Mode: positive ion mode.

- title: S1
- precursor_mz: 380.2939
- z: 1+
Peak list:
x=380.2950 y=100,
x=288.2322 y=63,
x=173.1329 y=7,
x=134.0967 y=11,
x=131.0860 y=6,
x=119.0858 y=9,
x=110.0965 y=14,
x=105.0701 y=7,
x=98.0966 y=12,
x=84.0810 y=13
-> Low-mass fragments fit 134.0967 C9H12N+, 119.0858 C9H11+, 110.0965 C7H12N+, 98.0966 C6H12N+, 84.0810 C5H10N+. Often a marker: 84.0810 (lysine or pipecolate immonium); isomers are possible. Tentative formulas, best first: C26H38NO+, score 0.37. tR 4.1 min.

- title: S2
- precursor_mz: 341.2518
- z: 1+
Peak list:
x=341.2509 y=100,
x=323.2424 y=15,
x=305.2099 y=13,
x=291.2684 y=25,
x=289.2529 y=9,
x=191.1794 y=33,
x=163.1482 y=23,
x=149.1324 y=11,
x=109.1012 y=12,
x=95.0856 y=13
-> Neutral losses: H2O to 323.2424. Low-mass fragments fit 163.1482 C12H19+, 149.1324 C11H17+, 109.1012 C8H13+, 95.0856 C7H11+. Tentative formulas, best first: C20H37O2S+, score 0.30. tR 4.4 min.

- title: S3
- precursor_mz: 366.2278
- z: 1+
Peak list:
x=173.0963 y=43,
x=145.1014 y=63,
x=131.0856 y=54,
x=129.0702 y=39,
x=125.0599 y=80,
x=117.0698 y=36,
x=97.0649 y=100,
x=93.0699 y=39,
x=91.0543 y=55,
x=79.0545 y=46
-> [M+NH4]+ of C20H28O5, probably CCC=CCC1C(=O)C=CC1(CCCCC1CCC(=O)O1)OC(C)=O. tR 4.2 min.
Possible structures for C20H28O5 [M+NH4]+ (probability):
- CCC=CCC1C(=O)C=CC1(CCCCC1CCC(=O)O1)OC(C)=O 79%
- none of these 21%

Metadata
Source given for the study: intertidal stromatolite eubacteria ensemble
Mass spectrometer: Q Exactive
Preparation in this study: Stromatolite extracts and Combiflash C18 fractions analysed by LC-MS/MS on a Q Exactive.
Sample: setting: intertidal pool
Project: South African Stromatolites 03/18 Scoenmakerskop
